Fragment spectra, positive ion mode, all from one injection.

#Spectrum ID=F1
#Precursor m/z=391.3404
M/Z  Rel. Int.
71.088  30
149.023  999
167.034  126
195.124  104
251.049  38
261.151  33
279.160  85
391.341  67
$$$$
Composition C22H47O5+; not identified further. Another ion of the same compound would help confirm this. RT 2.6 min.

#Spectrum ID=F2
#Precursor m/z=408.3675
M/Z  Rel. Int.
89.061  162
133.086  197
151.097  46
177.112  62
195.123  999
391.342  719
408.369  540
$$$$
[M+NH4]+ of C22H46O5; a weak lead is 2-[2-[2-(2-tetradecoxyethoxy)ethoxy]ethoxy]ethanol, CCCCCCCCCCCCCCOCCOCCOCCOCCO or something close to it. Class: Organooxygen compounds. RT 2.6 min.
Peak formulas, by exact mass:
m/z 151.097 C6H15O4+
m/z 195.123 C8H19O5+
m/z 391.342 C22H47O5+
m/z 408.369 precursor
Possible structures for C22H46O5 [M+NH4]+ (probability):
2-[2-[2-(2-tetradecoxyethoxy)ethoxy]ethoxy]ethanol, CCCCCCCCCCCCCCOCCOCCOCCOCCO, p=0.51
not listed, p=0.49

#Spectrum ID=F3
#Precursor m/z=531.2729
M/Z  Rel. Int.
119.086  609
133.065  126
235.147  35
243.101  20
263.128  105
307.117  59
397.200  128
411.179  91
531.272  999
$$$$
Tentative composition C33H39O6+. Another ion of the same compound would help confirm this. RT 2.6 min.
Peak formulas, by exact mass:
m/z 119.086 C9H11+
m/z 133.065 C9H9O+
m/z 235.147 C18H19+
m/z 263.128 C15H19O4+
m/z 307.117 C16H19O6+
m/z 397.200 C24H29O5+
m/z 411.179 C24H27O6+
m/z 531.272 precursor

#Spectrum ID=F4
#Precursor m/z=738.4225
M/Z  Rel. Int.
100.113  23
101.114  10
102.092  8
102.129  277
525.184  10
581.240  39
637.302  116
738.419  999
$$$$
Fragments with one fitting formula: 102.129 C6H16N+, 100.113 C6H14N+. No confident formula. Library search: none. RT 2.6 min.

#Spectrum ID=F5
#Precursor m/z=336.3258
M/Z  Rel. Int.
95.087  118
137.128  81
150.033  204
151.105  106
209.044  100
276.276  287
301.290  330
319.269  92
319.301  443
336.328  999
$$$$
Tentative composition C22H42NO+. RT 2.6 min.

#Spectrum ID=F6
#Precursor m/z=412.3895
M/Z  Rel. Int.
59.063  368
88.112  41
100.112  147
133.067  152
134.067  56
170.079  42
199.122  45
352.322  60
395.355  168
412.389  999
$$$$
Fragments with one fitting formula: 100.112 C6H14N+, 88.112 C5H14N+. No confident formula. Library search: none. RT 2.6 min.

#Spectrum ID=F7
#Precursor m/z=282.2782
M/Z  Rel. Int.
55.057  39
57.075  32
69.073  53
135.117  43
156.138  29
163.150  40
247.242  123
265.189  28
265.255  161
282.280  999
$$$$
Composition C18H36NO+; not identified further. RT 2.7 min.

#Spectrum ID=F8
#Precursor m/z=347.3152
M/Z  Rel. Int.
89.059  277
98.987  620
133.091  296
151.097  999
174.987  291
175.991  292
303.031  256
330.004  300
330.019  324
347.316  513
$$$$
Likely formula C20H42O4 ([M+H]+, ion C20H43O4+). RT 2.7 min.

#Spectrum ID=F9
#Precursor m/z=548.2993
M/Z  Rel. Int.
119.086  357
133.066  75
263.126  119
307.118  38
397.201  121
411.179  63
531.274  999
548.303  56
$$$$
Likely formula C33H38O6 ([M+NH4]+, ion C33H42NO6+). RT 2.7 min.
Peak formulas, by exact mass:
m/z 119.086 C9H11+
m/z 133.066 C9H9O+
m/z 397.201 C24H29O5+
m/z 411.179 C24H27O6+
m/z 531.274 C33H39O6+
m/z 548.303 precursor

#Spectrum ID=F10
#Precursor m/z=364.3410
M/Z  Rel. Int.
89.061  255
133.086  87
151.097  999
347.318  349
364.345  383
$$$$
[M+NH4]+ of C20H42O4; probably 2-[2-(2-tetradecoxyethoxy)ethoxy]ethanol, CCCCCCCCCCCCCCOCCOCCOCCO or a near isomer. RT 2.7 min.
Peak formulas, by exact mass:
m/z 151.097 C6H15O4+
m/z 347.318 C20H43O4+
m/z 364.345 precursor
Possible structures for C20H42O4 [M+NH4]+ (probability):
2-[2-(2-tetradecoxyethoxy)ethoxy]ethanol, CCCCCCCCCCCCCCOCCOCCOCCO, p=0.72
not listed, p=0.28

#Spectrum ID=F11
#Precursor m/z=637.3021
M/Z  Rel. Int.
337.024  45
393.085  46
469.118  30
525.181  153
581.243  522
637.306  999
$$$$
Tentative composition C33H51O8P2+. Another ion of the same compound would help confirm this. RT 2.7 min.
Peak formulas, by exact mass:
m/z 337.024 C11H15O8P2+
m/z 393.085 C15H23O8P2+
m/z 469.118 C21H27O8P2+
m/z 525.181 C25H35O8P2+
m/z 581.243 C29H43O8P2+
m/z 637.306 precursor

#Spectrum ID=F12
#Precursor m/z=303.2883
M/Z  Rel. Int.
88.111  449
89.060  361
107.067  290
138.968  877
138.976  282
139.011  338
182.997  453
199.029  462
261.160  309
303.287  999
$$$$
Fragments with one fitting formula: 89.060 C4H9O2+, 88.111 C5H14N+. No confident formula. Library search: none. RT 2.8 min.

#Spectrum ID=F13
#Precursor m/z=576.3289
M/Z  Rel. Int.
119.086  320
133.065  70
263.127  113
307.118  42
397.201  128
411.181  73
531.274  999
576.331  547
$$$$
Losses from the precursor: C2H7N to 531.274. Fragments with one fitting formula: 119.086 C9H11+. Candidate ion formulas, none certain: C35H46NO6+ (100% of fragment height). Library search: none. RT 2.8 min.

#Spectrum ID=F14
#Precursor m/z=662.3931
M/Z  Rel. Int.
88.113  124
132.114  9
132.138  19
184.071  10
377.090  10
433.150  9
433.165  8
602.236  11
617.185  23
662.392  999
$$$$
Fragments with one fitting formula: 132.138 C7H18NO+, 132.114 C5H14N3O+, 88.113 C5H14N+. No confident formula. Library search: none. RT 2.9 min.

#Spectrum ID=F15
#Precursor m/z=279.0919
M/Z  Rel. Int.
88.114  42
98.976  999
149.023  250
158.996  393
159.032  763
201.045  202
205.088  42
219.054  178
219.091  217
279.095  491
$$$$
Likely metal adduct ion. RT 2.9 min.

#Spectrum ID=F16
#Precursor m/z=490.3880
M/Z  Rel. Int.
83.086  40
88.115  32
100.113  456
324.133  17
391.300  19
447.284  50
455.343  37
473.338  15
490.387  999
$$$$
Likely formula C30H51NO4 ([M+H]+, ion C30H52NO4+). RT 2.9 min.
Peak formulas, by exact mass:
m/z 83.086 C6H11+
m/z 100.113 C6H14N+
m/z 391.300 C28H39O+
m/z 490.387 precursor

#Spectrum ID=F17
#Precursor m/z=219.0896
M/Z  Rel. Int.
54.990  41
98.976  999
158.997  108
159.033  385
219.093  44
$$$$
Likely metal adduct ion. RT 3.0 min.

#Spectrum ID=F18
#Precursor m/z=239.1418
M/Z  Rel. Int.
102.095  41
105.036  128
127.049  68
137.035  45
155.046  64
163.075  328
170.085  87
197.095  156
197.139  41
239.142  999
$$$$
Losses from the precursor: C3H6 to 197.095. No confident formula. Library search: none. RT 3.0 min.

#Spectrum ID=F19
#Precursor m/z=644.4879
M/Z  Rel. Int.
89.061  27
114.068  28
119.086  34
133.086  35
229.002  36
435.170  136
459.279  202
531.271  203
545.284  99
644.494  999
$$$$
Tentative composition C32H70NO11+. A better scan would help confirm this. RT 3.0 min.

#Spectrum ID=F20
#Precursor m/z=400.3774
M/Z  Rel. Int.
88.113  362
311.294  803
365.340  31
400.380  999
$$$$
Tentative composition C24H50NO3+. RT 3.0 min.
Peak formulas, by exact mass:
m/z 88.113 C5H14N+
m/z 311.294 C20H39O2+
m/z 400.380 precursor
Possible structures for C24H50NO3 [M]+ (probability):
2-hydroxyethyl-dimethyl-(2-octadecanoyloxyethyl)azanium, CCCCCCCCCCCCCCCCCC(=O)OCC[N+](C)(C)CCO, p=0.14
not listed, p=0.86

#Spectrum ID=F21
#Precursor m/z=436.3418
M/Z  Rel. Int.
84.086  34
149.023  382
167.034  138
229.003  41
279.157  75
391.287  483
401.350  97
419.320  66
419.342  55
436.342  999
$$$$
Tentative composition C26H46NO4+. A better scan would help confirm this. RT 3.0 min.
Peak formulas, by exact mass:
m/z 149.023 C8H5O3+
m/z 167.034 C8H7O4+
m/z 391.287 C24H39O4+
m/z 419.342 C26H45NO3+•
m/z 436.342 precursor
Possible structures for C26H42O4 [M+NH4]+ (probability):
Dinonyl phthalate, CCCCCCCCCOC(=O)c1ccccc1C(=O)OCCCCCCCCC, p=0.05
2-octadecoxycarbonylbenzoic acid, CCCCCCCCCCCCCCCCCCOC(=O)c1ccccc1C(=O)O, p=0.04
Octyl decyl phthalate, CCCCCCCCCCOC(=O)c1ccccc1C(=O)OCCCCCCCC, p=0.03
bis(2-ethylheptyl) benzene-1,2-dicarboxylate, CCCCCC(CC)COC(=O)c1ccccc1C(=O)OCC(CC)CCCCC, p=0.03
not listed, p=0.85

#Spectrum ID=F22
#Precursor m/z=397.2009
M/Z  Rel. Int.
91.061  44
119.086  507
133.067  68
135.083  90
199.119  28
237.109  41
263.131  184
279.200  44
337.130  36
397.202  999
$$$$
Composition C24H29O5+; not identified further. A better scan would help confirm this. RT 3.0 min.
Peak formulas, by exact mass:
m/z 119.086 C9H11+
m/z 397.202 precursor

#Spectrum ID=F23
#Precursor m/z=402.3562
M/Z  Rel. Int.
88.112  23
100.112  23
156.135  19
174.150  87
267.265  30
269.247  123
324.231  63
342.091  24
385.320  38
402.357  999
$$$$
Tentative composition C23H48NO4+. RT 3.0 min.
Peak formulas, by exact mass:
m/z 88.112 C5H14N+
m/z 100.112 C6H14N+
m/z 174.150 C9H20NO2+
m/z 269.247 C17H33O2+
m/z 402.357 precursor

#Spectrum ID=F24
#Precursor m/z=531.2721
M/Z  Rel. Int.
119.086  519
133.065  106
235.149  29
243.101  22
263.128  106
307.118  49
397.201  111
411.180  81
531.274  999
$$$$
Tentative composition C33H39O6+. Another ion of the same compound would help confirm this. RT 3.0 min.
Peak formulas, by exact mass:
m/z 119.086 C9H11+
m/z 133.065 C9H9O+
m/z 235.149 C18H19+
m/z 243.101 C15H15O3+
m/z 263.128 C15H19O4+
m/z 307.118 C16H19O6+
m/z 397.201 C24H29O5+
m/z 411.180 C24H27O6+
m/z 531.274 precursor

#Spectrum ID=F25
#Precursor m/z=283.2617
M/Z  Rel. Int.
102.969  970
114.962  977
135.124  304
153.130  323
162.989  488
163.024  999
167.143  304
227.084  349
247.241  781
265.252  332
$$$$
Composition C18H35O2+; not identified further. RT 3.1 min.

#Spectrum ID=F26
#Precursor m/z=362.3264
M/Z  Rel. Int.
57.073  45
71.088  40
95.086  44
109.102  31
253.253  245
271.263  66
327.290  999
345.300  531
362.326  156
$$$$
Probably MG 17:0, C20H40O4, as [M+NH4]+. RT 3.1 min.
Peak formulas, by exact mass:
m/z 95.086 C7H11+
m/z 253.253 C17H33O+
m/z 271.263 C17H35O2+
m/z 327.290 C20H39O3+
m/z 345.300 C20H41O4+
m/z 362.326 precursor

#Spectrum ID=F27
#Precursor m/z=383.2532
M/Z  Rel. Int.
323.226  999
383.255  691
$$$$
Tentative composition C20H40KO4+. Another ion of the same compound would help confirm this. Some main peaks are unassigned, so the spectrum may be mixed. RT 3.1 min.

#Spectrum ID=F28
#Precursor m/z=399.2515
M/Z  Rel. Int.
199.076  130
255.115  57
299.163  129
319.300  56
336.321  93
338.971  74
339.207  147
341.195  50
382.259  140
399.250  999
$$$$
Composition C18H40O7P+; not identified further. A better scan would help confirm this. RT 3.1 min.

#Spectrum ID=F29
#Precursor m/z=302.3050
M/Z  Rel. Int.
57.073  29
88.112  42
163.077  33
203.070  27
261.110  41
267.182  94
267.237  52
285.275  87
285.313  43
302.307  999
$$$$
Tentative composition C18H40NO2+. A better scan would help confirm this. RT 3.1 min.

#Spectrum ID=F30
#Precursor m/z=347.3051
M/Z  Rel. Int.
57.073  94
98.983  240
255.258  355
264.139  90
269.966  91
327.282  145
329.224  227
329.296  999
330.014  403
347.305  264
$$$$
Losses from the precursor: H2O to 329.296. No confident formula. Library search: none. RT 3.1 min.

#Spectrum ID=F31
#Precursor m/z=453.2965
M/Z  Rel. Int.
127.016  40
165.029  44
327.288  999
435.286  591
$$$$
Tentative composition C22H46O7P+. A better scan would help confirm this. RT 3.1 min.

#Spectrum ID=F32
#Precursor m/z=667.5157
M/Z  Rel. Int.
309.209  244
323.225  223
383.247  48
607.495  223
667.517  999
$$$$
Losses from the precursor: C2H4O2 to 607.495. Candidate ion formulas, none certain: C38H72N2O5P+ (96% of fragment height). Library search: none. RT 3.2 min.

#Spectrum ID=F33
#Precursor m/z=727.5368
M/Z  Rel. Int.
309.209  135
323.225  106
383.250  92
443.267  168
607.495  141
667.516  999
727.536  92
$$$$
Candidate ion formulas, none certain: C40H76N2O7P+ (100% of fragment height). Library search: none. RT 3.2 min.

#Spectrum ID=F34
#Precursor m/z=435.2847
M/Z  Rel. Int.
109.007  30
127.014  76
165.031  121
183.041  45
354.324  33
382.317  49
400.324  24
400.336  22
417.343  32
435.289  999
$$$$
Tentative composition C22H44O6P+. Another ion of the same compound would help confirm this. RT 3.2 min.

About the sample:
Organism or sample type: Rattus norvegicus
Sample: strain: high capacity runner (HCR); material: plasma; treatment: untrained control; method: RP LC-QTOF; sex: Male; time: 126 week of age
Data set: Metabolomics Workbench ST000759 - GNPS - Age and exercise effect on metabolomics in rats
